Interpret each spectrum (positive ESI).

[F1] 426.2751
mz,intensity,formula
55.055,10,C4H7+
59.050,4,C3H7O+
81.070,7,C6H9+
83.086,17,C6H11+
93.070,4,C7H9+
95.085,6,C7H11+
99.080,4,
107.086,8,C8H11+
122.097,16,C8H12N+
126.092,13,C7H12NO+
129.055,5,C6H9O3+
136.076,8,C8H10NO+
150.091,6,C9H12NO+
168.102,5,C9H14NO2+
180.102,18,C10H14NO2+
183.139,4,C11H19O2+
217.927,4,
253.123,6,C17H17O2+
257.165,15,C16H21N2O+
259.768,4,
301.191,100,C18H25N2O2+
302.195,21,
426.275,80,C25H36N3O3+ (precursor)
ID: Tentative composition C25H36N3O3+. Observed at 215 s.

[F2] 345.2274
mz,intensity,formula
67.055,25,C5H7+
69.070,19,C5H9+
79.054,35,C6H7+
81.070,44,C6H9+
83.085,29,C6H11+
93.070,37,C7H9+
95.086,30,C7H11+
97.065,17,C6H9O+
97.101,33,C7H13+
105.070,20,C8H9+
107.086,34,C8H11+
109.101,26,C8H13+
119.086,27,C9H11+
121.101,97,C9H13+
123.081,29,C8H11O+
125.096,74,C8H13O+
131.086,21,C10H11+
133.102,18,C10H13+
137.097,18,C9H13O+
139.112,60,C9H15O+
147.117,18,C11H15+
149.096,19,C10H13O+
155.107,21,C9H15O2+
185.118,18,C10H17O3+
189.113,21,C9H17O4+
193.123,34,
202.084,23,
203.128,41,C10H19O4+
211.133,27,C12H19O3+
255.174,21,C18H23O+ (loss of H10O5)
273.185,87,C18H25O2+ (loss of H8O4)
275.201,25,
287.201,39,
291.195,100,C18H27O3+ (loss of 3 H2O)
292.199,20,
309.206,25,C18H29O4+ (loss of 2 H2O)
ID: Ion C18H33O6+, likely [M+H]+ of C18H32O6; structure open. Observed at 217 s.

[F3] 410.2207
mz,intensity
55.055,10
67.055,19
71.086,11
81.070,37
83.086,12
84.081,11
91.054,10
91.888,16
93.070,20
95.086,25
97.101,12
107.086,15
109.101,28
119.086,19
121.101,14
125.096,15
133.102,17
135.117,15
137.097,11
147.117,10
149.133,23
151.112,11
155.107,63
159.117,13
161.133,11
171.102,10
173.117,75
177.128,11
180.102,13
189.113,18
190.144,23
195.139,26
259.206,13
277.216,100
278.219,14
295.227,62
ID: Small ions: 173.117 C9H17O3+, 171.102 C9H15O3+, 161.133 C12H17+, 159.117 C12H15+, 155.107 C9H15O2+, 151.112 C10H15O+, 149.133 C11H17+, 147.117 C11H15+, 137.097 C9H13O+, 135.117 C10H15+, 133.102 C10H13+, 125.096 C8H13O+, 121.101 C9H13+, 119.086 C9H11+, 109.101 C8H13+, 107.086 C8H11+, 97.101 C7H13+, 95.086 C7H11+, 93.070 C7H9+, 91.054 C7H7+, 84.081 C5H10N+, 83.086 C6H11+, 81.070 C6H9+, 71.086 C5H11+, 67.055 C5H7+, 55.055 C4H7+. Formula: undetermined. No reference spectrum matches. Observed at 218 s.

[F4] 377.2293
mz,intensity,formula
67.055,8,C5H7+
69.070,14,C5H9+
72.081,21,
79.054,8,C6H7+
81.070,16,C6H9+
85.065,7,C5H9O+
93.070,13,C7H9+
95.049,7,C6H7O+
95.085,16,C7H11+
97.065,14,C6H9O+
99.044,10,C5H7O2+
107.086,13,C8H11+
109.101,13,C8H13+
111.080,9,C7H11O+
121.101,25,C9H13+
125.096,11,C8H13O+
127.076,7,C7H11O2+
133.101,9,C10H13+
135.080,7,C9H11O+
135.117,7,C10H15+
137.096,8,C9H13O+
149.096,8,C10H13O+
153.091,8,C9H13O2+
155.107,10,C9H15O2+
180.102,15,
194.118,19,
222.058,7,
225.163,7,
261.182,24,C15H26NaO2+
277.179,7,C17H25O3+
321.136,7,
342.243,19,
343.227,9,
359.219,10,C20H32NaO4+ (loss of H2O)
359.270,27,
377.230,100,C20H34NaO5+ (precursor)
ID: Ion C20H34NaO5+, likely [M+Na]+ of C20H34O5; structure open. Observed at 221 s.

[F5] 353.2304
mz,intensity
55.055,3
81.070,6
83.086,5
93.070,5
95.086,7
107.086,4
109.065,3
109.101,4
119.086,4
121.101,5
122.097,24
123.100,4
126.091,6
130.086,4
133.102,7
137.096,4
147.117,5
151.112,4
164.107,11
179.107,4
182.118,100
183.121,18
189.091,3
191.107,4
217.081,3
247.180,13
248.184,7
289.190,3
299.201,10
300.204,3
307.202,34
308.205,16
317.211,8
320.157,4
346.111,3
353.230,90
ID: Tentative composition C18H34NaO5+. This scan alone may not settle the call. Much of the strong signal is not assigned to this ion. Observed at 221 s.

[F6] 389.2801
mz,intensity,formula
57.070,20,C4H9+
71.086,14,C5H11+
81.070,2,
95.086,3,
108.044,4,
149.024,100,C8H5O3+
167.034,10,
270.185,4,
272.201,8,C18H26NO+
273.205,3,
298.180,2,
333.218,10,C19H29N2O3+ (loss of C4H8)
334.221,3,
371.269,3,
389.280,60,C23H37N2O3+ (precursor)
ID: [M+H]+ of C23H36N2O3; a weak lead is CC(C)(C)NC(=O)C1CC(O)C2C3CCC4NC(=O)C=CC4(C)C3CCC12C or something close to it. Class: Steroids and steroid derivatives. Observed at 232 s.
Candidates for C23H36N2O3 [M+H]+, with the chance of each: CC(C)(C)NC(=O)C1(O)CCC2C3CCC4NC(=O)C=CC4(C)C3CCC21C: 9%; CC(C)(C)NC(=O)C1CCC2C3CC(O)C4NC(=O)C=CC4(C)C3CCC12C: 4%; CC(C)(C)NC(=O)C1CC(O)C2C3CCC4NC(=O)C=CC4(C)C3CCC12C: 4%; other: 83%

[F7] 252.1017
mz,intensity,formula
59.050,5,C3H7O+
59.955,2,
69.070,3,
81.070,6,C6H9+
87.044,3,
93.070,3,
95.086,5,
103.902,2,
107.049,100,C7H7O+
107.086,6,
108.053,7,
109.101,6,
118.065,13,C8H8N+
123.042,2,
123.081,5,
129.004,3,
133.102,4,
145.102,4,
146.060,78,C9H8NO+
147.063,9,
151.097,3,
198.081,6,
207.066,4,
233.165,4,
252.102,13,C16H14NO2+ (precursor)
ID: Ion C16H14NO2+, likely [M+H]+ of C16H13NO2; structure open. Observed at 235 s.
Candidates for C16H13NO2 [M+H]+, with the chance of each: 1-[(4-hydroxyphenyl)methyl]indole-3-carbaldehyde, O=Cc1cn(Cc2ccc(O)cc2)c2ccccc12: 18%; other: 82%

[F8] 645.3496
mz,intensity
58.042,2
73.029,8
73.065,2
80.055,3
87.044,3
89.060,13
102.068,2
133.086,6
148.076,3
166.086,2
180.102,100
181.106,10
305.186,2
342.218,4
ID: Small ions: 133.086 C6H13O3+, 89.060 C4H9O2+, 73.029 C3H5O2+. Formula: undetermined. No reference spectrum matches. Observed at 239 s.

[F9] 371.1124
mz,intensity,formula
81.034,44,C5H5O+
81.070,3,
90.977,6,
91.054,3,
91.887,4,
91.890,3,
93.070,3,
107.086,4,
119.086,3,
121.101,4,
123.081,4,
129.070,4,C10H9+
133.102,3,
135.044,41,C8H7O2+
135.081,3,
136.048,3,
145.101,4,
147.117,3,
149.024,100,C8H5O3+
150.027,9,
151.039,3,
157.065,9,C11H9O+
163.039,4,
187.076,7,C12H11O2+
189.055,3,
201.055,12,C12H9O3+
203.071,15,C12H11O3+
231.065,3,
282.053,6,
305.081,3,
317.081,6,C20H13O4+ (loss of 3 H2O)
318.085,3,
323.091,6,C19H15O5+ (loss of CH4O2)
335.091,5,C20H15O5+ (loss of 2 H2O)
353.102,3,
353.248,5,
ID: [M+H]+ of C20H18O7; a weak lead is OC1OCC2C(c3ccc4c(c3)OCO4)OC(c3ccc4c(c3)OCO4)C12 or something close to it. Class: Furanoid lignans. Observed at 250 s.
Candidates for C20H18O7 [M+H]+, with the chance of each: Sesaminone, O=C(c1ccc2c(c1)OCO2)C1COC(c2ccc3c(c2)OCO3)C1CO: 15%; 4-Hydroxysesamin, OC1OC(c2ccc3c(c2)OCO3)C2COC(c3ccc4c(c3)OCO4)C12: 9%; paulownin, OC12COC(c3ccc4c(c3)OCO4)C1COC2c1ccc2c(c1)OCO2: 7%; OC1OCC2C(c3ccc4c(c3)OCO4)OC(c3ccc4c(c3)OCO4)C12: 3%; OC1(c2ccc3c(c2)OCO3)OCC2C(c3ccc4c(c3)OCO4)OCC21 (in silico): 3%; other: 63%

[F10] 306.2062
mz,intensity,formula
69.070,2,
77.952,2,
81.070,2,
83.086,1,
86.096,61,C5H12N+
87.100,4,
95.049,2,
95.086,2,
99.044,2,
112.076,2,
119.086,3,C9H11+
121.029,6,C7H5O2+
122.097,2,
123.044,3,C7H7O2+
149.096,23,C10H13O+
150.100,5,
180.102,16,C10H14NO2+
181.105,2,
182.110,2,
182.118,6,C10H16NO2+
228.913,2,
261.726,2,
306.206,100,C18H28NO3+ (precursor)
ID: Tentative composition C18H28NO3+. Observed at 252 s.
Candidates for C18H27NO3 [M+H]+, with the chance of each: O=C(CCCCCCc1ccc(O)c(O)c1)N1CCCCC1 (in silico): 15%; other: 85%

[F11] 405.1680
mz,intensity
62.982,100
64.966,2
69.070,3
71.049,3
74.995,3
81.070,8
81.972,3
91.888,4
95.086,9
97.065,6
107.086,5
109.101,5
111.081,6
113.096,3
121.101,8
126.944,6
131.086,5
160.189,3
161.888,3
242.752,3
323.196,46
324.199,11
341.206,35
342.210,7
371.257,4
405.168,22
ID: Small ions: 131.086 C10H11+, 121.101 C9H13+, 111.081 C7H11O+, 97.065 C6H9O+, 95.086 C7H11+, 81.070 C6H9+. Formula: undetermined. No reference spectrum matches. Observed at 252 s.

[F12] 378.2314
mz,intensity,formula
67.055,68,C5H7+
69.070,9,C5H9+
79.054,10,C6H7+
81.070,95,C6H9+
83.049,8,C5H7O+
83.086,15,C6H11+
93.070,13,C7H9+
95.086,100,C7H11+
96.089,8,
97.065,6,C6H9O+
107.085,14,C8H11+
109.101,44,C8H13+
111.080,9,C7H11O+
119.086,10,C9H11+
121.101,15,C9H13+
123.117,28,C9H15+
123.121,6,
125.096,6,C8H13O+
133.102,8,C10H13+
135.117,15,C10H15+
137.133,40,C10H17+
145.101,9,C11H13+
149.060,8,C9H9O2+
149.133,8,C11H17+
151.112,9,C10H15O+
151.148,9,C11H19+
165.127,8,C11H17O+
173.133,22,C13H17+
177.128,7,C12H17O+
209.154,9,C13H21O2+
210.942,6,
215.127,8,C11H19O4+
261.221,10,
279.232,80,C18H31O2+ (loss of H5NO3S)
280.235,14,
349.145,7,
ID: Ion C18H36NO5S+, likely [M+NH4]+ of C18H32O5S; structure open. Observed at 253 s.

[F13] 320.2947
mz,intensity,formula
54.896,1,
55.055,3,C4H7+
57.034,1,C3H5O+
57.070,1,C4H9+
69.034,1,C4H5O+
69.070,3,C5H9+
80.050,24,C5H6N+
81.053,2,
81.070,2,C6H9+
83.086,3,C6H11+
91.888,2,
95.086,3,C7H11+
97.065,2,C6H9O+
97.101,2,C7H13+
107.086,2,C8H11+
113.060,1,
119.964,1,
123.080,1,C8H11O+
126.054,1,
133.102,1,C10H13+
150.091,2,C9H12NO+
154.876,1,
197.154,2,
199.169,5,
320.295,100,C21H38NO+ (precursor)
ID: Ion C21H38NO+, likely [M]+ of C21H38NO; structure open. Class: Pyridines and derivatives. Observed at 255 s.
Candidates for C21H38NO [M]+, with the chance of each: 16-pyridin-1-ium-1-ylhexadecan-1-ol, OCCCCCCCCCCCCCCCC[n+]1ccccc1: 16%; other: 84%

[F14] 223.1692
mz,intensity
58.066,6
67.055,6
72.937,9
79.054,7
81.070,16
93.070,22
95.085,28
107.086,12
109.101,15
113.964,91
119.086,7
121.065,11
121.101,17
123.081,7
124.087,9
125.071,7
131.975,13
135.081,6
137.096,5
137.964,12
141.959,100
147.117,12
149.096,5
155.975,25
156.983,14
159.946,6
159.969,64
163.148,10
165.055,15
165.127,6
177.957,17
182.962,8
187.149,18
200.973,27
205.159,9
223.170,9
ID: Ion C14H23O2+, likely [M+H]+ of C14H22O2; structure open. Much of the strong signal is not assigned to this ion. Observed at 259 s.

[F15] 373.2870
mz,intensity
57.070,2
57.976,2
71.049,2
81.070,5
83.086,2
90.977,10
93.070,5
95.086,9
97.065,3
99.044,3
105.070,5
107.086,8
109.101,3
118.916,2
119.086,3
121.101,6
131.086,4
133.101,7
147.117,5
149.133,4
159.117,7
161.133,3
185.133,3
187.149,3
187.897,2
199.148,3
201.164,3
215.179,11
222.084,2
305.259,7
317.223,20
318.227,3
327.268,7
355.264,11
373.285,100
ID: Small ions: 161.133 C12H17+, 159.117 C12H15+, 149.133 C11H17+, 147.117 C11H15+, 133.101 C10H13+, 131.086 C10H11+, 121.101 C9H13+, 119.086 C9H11+, 109.101 C8H13+, 107.086 C8H11+, 105.070 C8H9+, 99.044 C5H7O2+, 97.065 C6H9O+, 95.086 C7H11+, 93.070 C7H9+, 83.086 C6H11+, 81.070 C6H9+, 71.049 C4H7O+, 57.070 C4H9+. Formula: undetermined. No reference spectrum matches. Observed at 264 s.

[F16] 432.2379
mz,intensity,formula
69.034,6,C4H5O+
69.070,7,C5H9+
71.049,3,
81.070,11,C6H9+
89.060,3,
93.070,10,C7H9+
95.086,10,C7H11+
97.065,6,C6H9O+
99.044,3,
105.070,100,C8H9+
106.073,10,
107.086,5,C8H11+
109.101,8,C8H13+
111.044,4,C6H7O2+
119.085,4,
120.088,3,
121.065,32,C8H9O+
121.101,6,C9H13+
123.081,7,C8H11O+
133.086,6,
133.101,7,C10H13+
135.117,4,
137.046,48,
145.101,4,
145.135,3,
147.065,5,C6H11O4+
150.841,4,
157.101,4,
159.117,4,
161.133,4,C12H17+
163.112,4,
177.127,4,C12H17O+
191.107,4,
267.052,3,
272.259,3,
325.218,3,
ID: Tentative composition C24H34NO6+. Observed at 267 s.
Candidates for C24H30O6 [M+NH4]+, with the chance of each: Cc1ccc(C2OC3COC(c4ccc(C(C)C)cc4)OC3C(C(O)CO)O2)cc1 (in silico): 9%; CCc1ccc(C2OC3COC(c4ccc(CC)cc4)OC3C(C(O)CO)O2)cc1: 3%; Cc1ccc(C2OCC3OC(c4ccc(C(C)C)cc4)OC(C(O)CO)C3O2)cc1 (in silico): 3%; other: 85%

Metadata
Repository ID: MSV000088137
